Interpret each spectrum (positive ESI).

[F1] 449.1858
S (>25%) | 449.1852 [C21H29N4O5S+ precursor]
M (5-25%) | 104.0483 106.0668 120.0816 [C8H10N+] 124.0870 [C6H10N3+] 131.0845 [C10H11+] 134.0599 [C8H8NO+] 144.0836 [C7H14NS+] 146.0594 [C9H8NO+] 150.0543 [C8H8NO2+] 151.0475 179.0008 [C5H7O5S+] 186.0346 200.0757 204.0446 215.0240 218.1513 225.1141 227.1292 [C13H15N4+] 269.1634 278.1371 326.1137 [C17H16N3O4+ loss of C4H13NOS] 335.0864 [C19H15N2O2S+ loss of C2H14N2O3] 346.1554 [C21H20N3O2+ loss of H9NO3S] 447.2326
W (<5%) | 95.0576 95.0866 107.0668 121.1019 [C9H13+] 135.0621 173.0942 [C10H11N3+•] 194.1905 [C13H24N+] 249.1333 [C12H17N4O2+] 253.1636 279.0961 [C13H15N2O5+ loss of C8H14N2S] 291.1564 [C15H21N3O3+•]
Assignment: Likely formula C21H28N4O5S ([M+H]+, ion C21H29N4O5S+). This scan alone may not settle the call. Estimated probability 0.75. It comes off at 3.7 min.

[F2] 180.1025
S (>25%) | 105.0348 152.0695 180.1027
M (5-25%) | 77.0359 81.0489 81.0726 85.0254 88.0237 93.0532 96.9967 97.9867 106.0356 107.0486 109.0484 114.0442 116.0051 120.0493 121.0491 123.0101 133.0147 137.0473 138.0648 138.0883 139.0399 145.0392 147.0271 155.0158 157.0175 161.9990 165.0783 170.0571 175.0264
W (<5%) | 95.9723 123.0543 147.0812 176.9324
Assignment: Likely formula C10H13NO2 ([M+H]+, ion C10H14NO2+). It comes off at 3.7 min.

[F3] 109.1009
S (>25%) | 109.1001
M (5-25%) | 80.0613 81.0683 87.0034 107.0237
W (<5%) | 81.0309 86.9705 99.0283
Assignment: Ion formula probably C8H13+. It comes off at 3.7 min.

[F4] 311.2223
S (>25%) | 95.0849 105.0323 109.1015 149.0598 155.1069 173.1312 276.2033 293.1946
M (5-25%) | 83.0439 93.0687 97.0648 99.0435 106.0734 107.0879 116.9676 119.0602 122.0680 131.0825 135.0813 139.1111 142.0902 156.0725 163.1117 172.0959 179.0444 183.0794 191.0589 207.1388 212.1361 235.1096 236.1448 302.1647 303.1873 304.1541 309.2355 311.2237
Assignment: Likely formula C18H30O4 ([M+H]+, ion C18H31O4+). Some main peaks are unassigned, so the spectrum may be mixed. It comes off at 3.7 min.

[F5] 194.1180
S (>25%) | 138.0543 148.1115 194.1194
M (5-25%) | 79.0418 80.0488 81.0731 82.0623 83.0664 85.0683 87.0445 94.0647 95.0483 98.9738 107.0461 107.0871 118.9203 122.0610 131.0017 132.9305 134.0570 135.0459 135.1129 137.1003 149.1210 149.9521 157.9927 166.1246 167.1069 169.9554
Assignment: Neutral losses: HCN to 167.1069, CH2O2 to 148.1115, C4H8 to 138.0543. Low-mass fragments fit 148.1115 C10H14N+, 122.0610 C7H8NO+, 94.0647 C6H8N+, 87.0445 C4H7O2+, 80.0488 C5H6N+. Formula: undetermined. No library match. It comes off at 3.8 min.

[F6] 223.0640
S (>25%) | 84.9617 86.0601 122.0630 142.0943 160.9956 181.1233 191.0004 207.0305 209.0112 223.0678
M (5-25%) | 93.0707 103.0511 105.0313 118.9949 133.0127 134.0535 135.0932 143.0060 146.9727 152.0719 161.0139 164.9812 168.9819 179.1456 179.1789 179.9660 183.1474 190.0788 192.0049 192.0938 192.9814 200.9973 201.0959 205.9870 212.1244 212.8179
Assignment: Low-mass fragments fit 93.0707 C7H9+. Formula: undetermined. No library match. It comes off at 3.8 min.

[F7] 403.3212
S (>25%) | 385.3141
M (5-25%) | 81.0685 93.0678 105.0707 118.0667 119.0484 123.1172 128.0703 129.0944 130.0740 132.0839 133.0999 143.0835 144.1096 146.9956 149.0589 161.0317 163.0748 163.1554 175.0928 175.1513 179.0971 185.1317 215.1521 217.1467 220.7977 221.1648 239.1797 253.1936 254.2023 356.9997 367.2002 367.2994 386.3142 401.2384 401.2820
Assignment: Ion formula probably C26H43O3+. It comes off at 3.8 min.

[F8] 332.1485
S (>25%) | 149.0599 [C9H9O2+ loss of C9H13NO3]
M (5-25%) | 105.0320 150.0628
W (<5%) | 81.0685 82.0684 93.0682 95.0833 109.1003 117.0018 138.9486 146.0702 155.1065 158.1010 181.0882 215.0930 217.1345 219.1741 235.0641 240.1603 251.0773 269.1051 273.1880 277.1539 286.7219 313.1496 314.7229
Assignment: The ion is C18H22NO5+. This scan alone may not settle the call. Estimated probability 0.95. It comes off at 3.8 min.

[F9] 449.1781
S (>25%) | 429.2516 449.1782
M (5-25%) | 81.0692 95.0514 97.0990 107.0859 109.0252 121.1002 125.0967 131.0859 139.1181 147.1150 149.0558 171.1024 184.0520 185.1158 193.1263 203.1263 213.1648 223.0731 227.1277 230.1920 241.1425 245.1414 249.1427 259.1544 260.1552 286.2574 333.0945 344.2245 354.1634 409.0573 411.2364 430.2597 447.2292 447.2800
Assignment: Low-mass fragments fit 131.0859 C10H11+, 125.0967 C8H13O+, 107.0859 C8H11+, 81.0692 C6H9+. Formula: undetermined. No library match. It comes off at 3.8 min.

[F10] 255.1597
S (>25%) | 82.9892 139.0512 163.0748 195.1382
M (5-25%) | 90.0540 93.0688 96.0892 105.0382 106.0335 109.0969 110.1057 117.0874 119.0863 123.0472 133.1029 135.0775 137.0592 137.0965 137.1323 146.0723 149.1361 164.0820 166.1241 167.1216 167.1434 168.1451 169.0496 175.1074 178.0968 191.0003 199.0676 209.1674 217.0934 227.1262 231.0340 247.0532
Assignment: Ion formula probably C14H23O4+. Some main peaks are unassigned, so the spectrum may be mixed. It comes off at 3.8 min.

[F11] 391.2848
S (>25%) | 355.2642 [C24H35O2+ loss of 2 H2O]
M (5-25%) | 107.0846 [C8H11+] 119.0844 145.0992 147.1169 [C11H15+] 213.1650 337.2530 [C24H33O+ loss of 3 H2O] 356.2677 373.2763
W (<5%) | 95.0837 105.0704 121.1018 129.0704 130.0749 131.0853 133.1007 [C10H13+] 146.1019 157.1001 159.1169 [C12H15+] 161.1296 185.1324 191.1045 199.1498 207.1374 215.1764 229.1582 235.1709 239.1791 245.1559 247.1698 309.2525 313.2151 357.2695 371.2629 374.2816
Assignment: [M+H-H2O]+ of C24H40O5; probably cholic acid, CC(CCC(=O)O)C1CCC2C3C(O)CC4CC(O)CCC4(C)C3CC(O)C12C or a near isomer. Estimated probability 0.75. It comes off at 3.9 min.
Possible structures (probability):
- cholic acid, CC(CCC(=O)O)C1CCC2C3C(O)CC4CC(O)CCC4(C)C3CC(O)C12C as [M+H-H2O]+ 0.36
- CC(CCC(=O)O)C1CCC2C3CCC4CC(O)CCC4(C)C34OC4CC12C as [M+H]+ 0.04
- 3beta-Hydroxy-11-oxo-5beta-cholan-24-oic Acid, CC(CCC(=O)O)C1CCC2C3CCC4CC(O)CCC4(C)C3C(=O)CC12C as [M+H]+ 0.04
- CC(CCC(=O)O)C1CCC2C3C(O)CC4CC(O)CCC4(C)C3C(O)CC12C as [M+H-H2O]+ 0.04
- 3alpha,12alpha,15alpha-Trihydroxy-5beta-cholan-24-oic Acid, CC(CCC(=O)O)C1CC(O)C2C3CCC4CC(O)CCC4(C)C3CC(O)C12C as [M+H-H2O]+ 0.04
- none of these 0.48

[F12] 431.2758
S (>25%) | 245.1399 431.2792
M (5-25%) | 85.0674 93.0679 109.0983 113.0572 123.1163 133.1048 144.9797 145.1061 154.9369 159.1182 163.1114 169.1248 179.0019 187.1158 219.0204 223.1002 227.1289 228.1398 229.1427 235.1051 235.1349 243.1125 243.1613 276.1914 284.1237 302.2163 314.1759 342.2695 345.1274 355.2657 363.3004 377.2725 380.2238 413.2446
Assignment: Ion formula probably C24H40NaO5+. This scan alone may not settle the call. It comes off at 3.9 min.

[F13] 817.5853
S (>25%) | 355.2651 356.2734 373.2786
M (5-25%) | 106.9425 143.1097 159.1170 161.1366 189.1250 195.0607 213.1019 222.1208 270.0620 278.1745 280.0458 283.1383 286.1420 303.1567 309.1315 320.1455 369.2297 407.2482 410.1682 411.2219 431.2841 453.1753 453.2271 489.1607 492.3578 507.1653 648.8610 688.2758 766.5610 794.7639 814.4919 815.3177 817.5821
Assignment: The ion is C48H81O10+. This scan alone may not settle the call. It comes off at 3.9 min.

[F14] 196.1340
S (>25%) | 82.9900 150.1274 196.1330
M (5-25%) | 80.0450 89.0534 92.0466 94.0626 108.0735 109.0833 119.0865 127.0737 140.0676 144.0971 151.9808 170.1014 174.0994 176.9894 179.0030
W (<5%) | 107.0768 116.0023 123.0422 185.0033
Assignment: Ion formula probably C11H18NO2+. It comes off at 3.9 min.

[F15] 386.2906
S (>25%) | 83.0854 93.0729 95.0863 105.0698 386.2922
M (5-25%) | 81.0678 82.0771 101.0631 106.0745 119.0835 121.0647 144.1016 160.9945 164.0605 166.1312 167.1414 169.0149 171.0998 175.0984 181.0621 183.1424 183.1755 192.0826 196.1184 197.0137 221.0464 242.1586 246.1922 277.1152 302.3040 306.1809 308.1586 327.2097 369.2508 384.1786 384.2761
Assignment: Ion formula probably C21H40NO5+. It comes off at 3.9 min.

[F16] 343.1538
S (>25%) | 105.0326 [C7H5O+] 163.0755 [C10H11O2+ loss of C10H12O3] 164.0802
M (5-25%) | 77.0052 79.0525 81.0239 81.0697 [C6H9+] 84.0476 99.0826 105.0693 [C8H9+] 123.0820 139.0757 [C8H11O2+] 140.9223 141.0714 150.0667 [C9H10O2+•] 150.1281 154.0746 154.0969 175.0968 [C8H15O4+ loss of C12H8O] 182.1258 195.1003 [C11H15O3+ loss of C9H8O2] 203.0022 205.0394 215.1096 227.0467 234.0765 244.1144 246.1103 264.1229 272.1096 275.1379 276.0973 283.1720 291.2028 295.1280 307.0230
Assignment: [M+H]+ of C20H22O5; probably Di(propylene glycol) dibenzoate, CC(COCC(C)OC(=O)c1ccccc1)OC(=O)c1ccccc1 or a near isomer. Estimated probability 0.75. It comes off at 4.0 min.
Possible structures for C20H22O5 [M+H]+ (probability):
- Di(propylene glycol) dibenzoate, CC(COCC(C)OC(=O)c1ccccc1)OC(=O)c1ccccc1 0.43
- 3-(3-benzoyloxypropoxy)propyl benzoate, O=C(OCCCOCCCOC(=O)c1ccccc1)c1ccccc1 0.13
- 2-(2-benzoyloxypropoxy)propyl benzoate, CC(COC(=O)c1ccccc1)OCC(C)OC(=O)c1ccccc1 0.09
- 3-(2-benzoyloxypropoxy)propyl benzoate, CC(COCCCOC(=O)c1ccccc1)OC(=O)c1ccccc1 0.04
- none of these 0.31

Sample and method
Source: Homo sapiens
Mass spectrometer: maXis
Clinical group: born by C-section
Extract: 90% EtOH
Treatment: antibiotic use within <1 month
Material: stool
Title: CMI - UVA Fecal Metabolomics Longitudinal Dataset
Keywords: CMI, GNPS, Fecal, Metabolomics
